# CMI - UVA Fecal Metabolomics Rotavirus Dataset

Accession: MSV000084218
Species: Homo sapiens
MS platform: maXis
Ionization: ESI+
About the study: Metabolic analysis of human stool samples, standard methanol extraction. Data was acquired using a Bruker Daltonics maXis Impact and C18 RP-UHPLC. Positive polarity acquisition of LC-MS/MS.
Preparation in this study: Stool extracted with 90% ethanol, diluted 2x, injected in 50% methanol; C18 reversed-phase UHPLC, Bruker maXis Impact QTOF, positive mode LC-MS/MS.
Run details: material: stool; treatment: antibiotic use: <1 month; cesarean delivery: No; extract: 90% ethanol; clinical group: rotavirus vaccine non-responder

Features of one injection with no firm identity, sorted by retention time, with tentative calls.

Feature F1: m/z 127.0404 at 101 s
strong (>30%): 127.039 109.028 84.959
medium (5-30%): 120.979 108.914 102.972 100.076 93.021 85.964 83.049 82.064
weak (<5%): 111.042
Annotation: Low-mass fragments fit 109.028 C6H5O2+, 83.049 C5H7O+.

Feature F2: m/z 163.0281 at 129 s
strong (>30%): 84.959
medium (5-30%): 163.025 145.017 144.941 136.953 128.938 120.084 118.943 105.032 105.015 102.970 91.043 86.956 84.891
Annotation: Reads as inorganic or metal-containing ion. Confidence 0.80.

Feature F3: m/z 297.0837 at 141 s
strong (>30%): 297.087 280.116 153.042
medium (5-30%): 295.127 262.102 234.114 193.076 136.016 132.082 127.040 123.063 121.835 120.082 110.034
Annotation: Low-mass fragments fit 110.034 C4H4N3O+.

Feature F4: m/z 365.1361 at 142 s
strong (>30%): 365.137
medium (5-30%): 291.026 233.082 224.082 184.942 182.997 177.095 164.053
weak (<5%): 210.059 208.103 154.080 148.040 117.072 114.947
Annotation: Tentative composition C20H22NaO5+. A better scan would help confirm this.

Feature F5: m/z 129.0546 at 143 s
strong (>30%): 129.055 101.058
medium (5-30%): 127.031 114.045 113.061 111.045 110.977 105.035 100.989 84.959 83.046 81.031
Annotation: Neutral losses: H2O to 111.045. Likely formula C6H8O3 ([M+H]+, ion C6H9O3+).

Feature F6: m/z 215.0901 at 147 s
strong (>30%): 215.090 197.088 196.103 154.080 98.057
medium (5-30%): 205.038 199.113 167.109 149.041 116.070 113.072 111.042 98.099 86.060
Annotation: Low-mass fragments fit 86.060 C4H8NO+.

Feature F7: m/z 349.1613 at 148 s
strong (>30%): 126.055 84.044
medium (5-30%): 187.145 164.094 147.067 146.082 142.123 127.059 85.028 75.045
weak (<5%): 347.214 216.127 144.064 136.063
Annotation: Neutral losses: C8H13NO5 to 146.082. Low-mass fragments fit 146.082 C6H12NO3+, 126.055 C6H8NO2+, 84.044 C4H6NO+. Often a marker: 84.044 (glutamate or glutamine fragment); isomers are possible. Formula candidates: C14H25N2O8+ (score 0.45, explains 72%).

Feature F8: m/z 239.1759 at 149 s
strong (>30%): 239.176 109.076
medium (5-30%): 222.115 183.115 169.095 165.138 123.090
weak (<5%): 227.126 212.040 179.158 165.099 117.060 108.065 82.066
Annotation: Tentative composition C13H23N2O2+.
